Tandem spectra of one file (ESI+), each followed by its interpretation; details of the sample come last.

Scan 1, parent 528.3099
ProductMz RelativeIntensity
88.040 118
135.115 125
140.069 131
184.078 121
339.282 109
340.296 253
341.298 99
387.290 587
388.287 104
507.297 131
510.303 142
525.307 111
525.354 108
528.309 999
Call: Ion formula C27H47NO7P+; adduct and structure open. This scan alone may not settle the call. Retention 499 s.

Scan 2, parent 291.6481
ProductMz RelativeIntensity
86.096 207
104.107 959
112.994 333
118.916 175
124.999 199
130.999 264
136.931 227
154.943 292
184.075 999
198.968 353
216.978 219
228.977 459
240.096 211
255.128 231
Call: Small ions: 86.096 C5H12N+. Formula: undetermined. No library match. Retention 480 s.

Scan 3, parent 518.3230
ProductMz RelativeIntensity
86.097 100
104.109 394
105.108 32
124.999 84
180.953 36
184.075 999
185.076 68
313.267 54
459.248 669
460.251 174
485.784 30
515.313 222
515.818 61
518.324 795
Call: Ion formula C24H50NNaO7P+; adduct and structure open. This scan alone may not settle the call. Retention 496 s.

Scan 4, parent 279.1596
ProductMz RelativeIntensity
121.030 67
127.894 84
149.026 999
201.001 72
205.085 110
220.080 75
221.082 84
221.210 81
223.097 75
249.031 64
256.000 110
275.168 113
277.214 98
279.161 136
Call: Ion C16H23O4+, likely [M+H]+ of C16H22O4; structure open. Some main peaks are unassigned, so the spectrum may be mixed. Retention 522 s.

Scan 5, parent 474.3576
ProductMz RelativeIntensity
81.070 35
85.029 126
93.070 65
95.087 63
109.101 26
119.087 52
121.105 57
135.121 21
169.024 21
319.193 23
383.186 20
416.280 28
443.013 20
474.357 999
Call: Ion formula C29H48NO4+; adduct and structure open. Retention 510 s.

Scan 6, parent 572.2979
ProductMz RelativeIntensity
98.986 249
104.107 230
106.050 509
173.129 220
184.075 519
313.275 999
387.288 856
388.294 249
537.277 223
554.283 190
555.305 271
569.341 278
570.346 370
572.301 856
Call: Best ion formula, uncertain: C28H47NO9P+. This scan alone may not settle the call. Retention 487 s.

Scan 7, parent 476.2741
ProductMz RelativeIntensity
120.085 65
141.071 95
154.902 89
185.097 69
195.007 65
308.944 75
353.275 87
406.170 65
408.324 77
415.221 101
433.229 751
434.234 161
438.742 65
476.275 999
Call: Best ion formula, uncertain: C21H44NNaO7P+. Retention 489 s.

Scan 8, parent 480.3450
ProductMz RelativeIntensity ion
86.098 49 C5H12N+
87.099 9
104.107 200 C5H14NO+
105.111 10
125.001 93 C2H6O4P+
166.064 25 C5H13NO3P+
181.027 53 C5H10O5P+
184.073 269
217.035 6
240.099 69
241.105 11
308.293 7
339.285 10
480.346 999 C24H51NO6P+ precursor
Call: Ion C24H51NO6P+, likely [M+H]+ of C24H50NO6P; structure open. Class: Glycerophospholipids. Confidence 0.99. Retention 508 s.

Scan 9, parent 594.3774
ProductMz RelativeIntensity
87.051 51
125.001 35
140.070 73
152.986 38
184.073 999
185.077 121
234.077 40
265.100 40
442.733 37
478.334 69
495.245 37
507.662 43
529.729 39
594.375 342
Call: Best ion formula, uncertain: C29H57NO9P+. Retention 525 s.

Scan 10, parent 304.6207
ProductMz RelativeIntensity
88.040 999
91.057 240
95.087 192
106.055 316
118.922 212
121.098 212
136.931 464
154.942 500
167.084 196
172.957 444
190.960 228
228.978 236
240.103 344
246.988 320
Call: Small ions: 88.040 C3H6NO2+. Formula: undetermined. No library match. Retention 474 s.

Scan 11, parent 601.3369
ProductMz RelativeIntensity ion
155.010 89 C3H8O5P+
261.039 46
335.077 31
341.305 999 C21H41O3+
342.310 242
343.312 34
421.270 31
429.328 24
565.311 85
583.321 162
584.323 47
Call: Probably LPI 18:0, C27H53O12P, as [M+H]+. This scan alone may not settle the call. Confidence 0.75. Retention 537 s.

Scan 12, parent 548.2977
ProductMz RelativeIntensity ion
106.050 206 C3H8NO3+
173.019 129
184.073 909 C5H15NO4P+
260.056 86 C13H10NO5+
289.248 100
290.253 87
363.290 999 C23H39O3+
364.294 357
376.284 115
443.257 107 C23H40O6P+
530.294 183
545.343 105
546.356 514
548.300 659 C26H47NO9P+ precursor
Call: Probably LPS 20:3, C26H46NO9P, as [M+H]+. Confidence 0.88. Retention 490 s.

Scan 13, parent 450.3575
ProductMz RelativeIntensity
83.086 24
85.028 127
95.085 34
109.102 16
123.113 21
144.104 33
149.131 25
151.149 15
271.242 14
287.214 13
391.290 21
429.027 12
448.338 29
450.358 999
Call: Best ion formula, uncertain: C27H48NO4+. Retention 514 s.

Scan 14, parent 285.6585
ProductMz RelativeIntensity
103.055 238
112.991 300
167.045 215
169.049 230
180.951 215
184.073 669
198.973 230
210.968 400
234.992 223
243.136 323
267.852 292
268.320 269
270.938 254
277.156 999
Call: Formula: undetermined. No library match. Retention 493 s.

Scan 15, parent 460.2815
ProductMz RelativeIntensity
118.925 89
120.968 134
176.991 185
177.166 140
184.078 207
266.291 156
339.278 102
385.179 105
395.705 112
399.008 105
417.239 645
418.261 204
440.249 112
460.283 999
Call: Ion formula C21H44NNaO6P+; adduct and structure open. This ion alone may not settle the call. Retention 504 s.

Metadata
Organism or sample type: Mus musculus
Acquired on: maXis
Preparation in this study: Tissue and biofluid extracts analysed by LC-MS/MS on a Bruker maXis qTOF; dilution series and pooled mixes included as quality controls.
Treatment: saline, no Streptococcus
Material: placenta
Data set: CalTech murine model autism study 2nd set
Accession: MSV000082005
